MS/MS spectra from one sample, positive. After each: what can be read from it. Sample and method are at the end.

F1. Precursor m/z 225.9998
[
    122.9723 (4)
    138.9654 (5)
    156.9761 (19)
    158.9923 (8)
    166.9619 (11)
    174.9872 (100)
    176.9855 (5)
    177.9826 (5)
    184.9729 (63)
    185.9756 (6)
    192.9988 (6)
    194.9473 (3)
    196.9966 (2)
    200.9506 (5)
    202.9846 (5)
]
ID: Likely inorganic or metal-containing ion. Elutes at 194 s.

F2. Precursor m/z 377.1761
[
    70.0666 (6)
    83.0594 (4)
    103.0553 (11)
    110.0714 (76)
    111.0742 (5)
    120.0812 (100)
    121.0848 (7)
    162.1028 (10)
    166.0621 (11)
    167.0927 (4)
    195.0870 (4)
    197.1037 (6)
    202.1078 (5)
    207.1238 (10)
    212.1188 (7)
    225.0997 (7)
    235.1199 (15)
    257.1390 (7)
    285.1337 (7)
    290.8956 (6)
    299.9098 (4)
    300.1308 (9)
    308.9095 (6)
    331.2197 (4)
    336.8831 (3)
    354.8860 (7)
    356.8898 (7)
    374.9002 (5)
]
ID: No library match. No confident formula. Fragments with one fitting formula: 162.1028 C9H12N3+, 120.0812 C8H10N+, 110.0714 C5H8N3+, 103.0553 C8H7+. Possible markers: 120.0812 (phenylalanine immonium), 110.0714 (histidine immonium). Elutes at 184 s.

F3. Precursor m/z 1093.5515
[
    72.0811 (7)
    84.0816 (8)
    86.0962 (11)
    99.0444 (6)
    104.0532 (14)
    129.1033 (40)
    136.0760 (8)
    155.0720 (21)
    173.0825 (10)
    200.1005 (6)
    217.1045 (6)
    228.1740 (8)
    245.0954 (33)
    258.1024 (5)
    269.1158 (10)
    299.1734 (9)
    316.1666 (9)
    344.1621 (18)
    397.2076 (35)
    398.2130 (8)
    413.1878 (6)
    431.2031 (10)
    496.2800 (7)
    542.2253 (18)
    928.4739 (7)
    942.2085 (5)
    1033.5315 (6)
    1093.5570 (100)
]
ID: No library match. No confident formula. Mass differences fit C2H4O2 to 1033.5315. Fragments with one fitting formula: 129.1033 C6H13N2O+, 99.0444 C5H7O2+, 86.0962 C5H12N+, 84.0816 C5H10N+, 72.0811 C4H10N+. Possible markers: 86.0962 (leucine or isoleucine immonium), 84.0816 (lysine or pipecolate immonium). Elutes at 283 s.

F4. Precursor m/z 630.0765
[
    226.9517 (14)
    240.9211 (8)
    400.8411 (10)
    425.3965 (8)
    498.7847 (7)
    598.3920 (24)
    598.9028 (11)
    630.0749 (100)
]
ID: Likely inorganic or metal-containing ion. Elutes at 545 s.

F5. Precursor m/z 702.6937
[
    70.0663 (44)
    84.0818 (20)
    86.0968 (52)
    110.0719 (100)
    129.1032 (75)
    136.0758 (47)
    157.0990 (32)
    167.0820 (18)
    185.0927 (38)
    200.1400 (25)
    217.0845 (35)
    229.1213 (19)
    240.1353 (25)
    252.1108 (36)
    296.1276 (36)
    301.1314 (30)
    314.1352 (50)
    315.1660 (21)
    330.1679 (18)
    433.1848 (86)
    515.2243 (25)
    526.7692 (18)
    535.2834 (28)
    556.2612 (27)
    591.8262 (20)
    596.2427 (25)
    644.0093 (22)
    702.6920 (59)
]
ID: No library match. No confident formula. Fragments with one fitting formula: 129.1032 C6H13N2O+, 86.0968 C5H12N+, 84.0818 C5H10N+. Possible markers: 86.0968 (leucine or isoleucine immonium), 84.0818 (lysine or pipecolate immonium). Elutes at 261 s.

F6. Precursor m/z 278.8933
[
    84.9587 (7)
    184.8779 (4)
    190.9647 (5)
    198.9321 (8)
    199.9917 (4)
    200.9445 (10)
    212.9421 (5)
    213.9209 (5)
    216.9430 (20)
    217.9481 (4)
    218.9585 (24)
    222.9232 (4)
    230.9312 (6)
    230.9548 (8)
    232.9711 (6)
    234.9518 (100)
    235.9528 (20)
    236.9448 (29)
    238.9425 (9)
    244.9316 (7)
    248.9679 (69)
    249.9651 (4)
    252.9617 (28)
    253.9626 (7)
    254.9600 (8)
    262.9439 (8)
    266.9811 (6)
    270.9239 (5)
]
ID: Likely inorganic or metal-containing ion. Elutes at 18 s.

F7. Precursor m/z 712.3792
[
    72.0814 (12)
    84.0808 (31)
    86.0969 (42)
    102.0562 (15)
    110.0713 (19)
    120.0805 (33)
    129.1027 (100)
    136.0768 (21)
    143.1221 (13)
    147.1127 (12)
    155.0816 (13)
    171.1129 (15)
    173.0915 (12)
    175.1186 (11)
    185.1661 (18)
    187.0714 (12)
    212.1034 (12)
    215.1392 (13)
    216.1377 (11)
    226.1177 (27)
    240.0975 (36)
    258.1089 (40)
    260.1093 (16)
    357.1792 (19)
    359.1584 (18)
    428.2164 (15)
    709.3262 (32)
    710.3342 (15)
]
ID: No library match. No confident formula. Fragments with one fitting formula: 147.1127 C6H15N2O2+, 136.0768 C8H10NO+, 129.1027 C6H13N2O+, 120.0805 C8H10N+, 110.0713 C5H8N3+, 86.0969 C5H12N+, 84.0808 C5H10N+, 72.0814 C4H10N+. Possible markers: 136.0768 (tyrosine immonium), 120.0805 (phenylalanine immonium), 110.0713 (histidine immonium). Elutes at 241 s.

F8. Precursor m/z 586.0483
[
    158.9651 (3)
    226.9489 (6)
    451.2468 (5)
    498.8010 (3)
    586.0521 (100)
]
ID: Likely inorganic or metal-containing ion. Elutes at 549 s.

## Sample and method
Sample origin: Mus musculus
Acquired on: impact
Preparation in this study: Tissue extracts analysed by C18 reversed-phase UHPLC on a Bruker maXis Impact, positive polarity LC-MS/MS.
Sample metadata: material: cervix; treatment: Trichomonas colonization; method: C18 RP-UHPLC positive maXis Impact
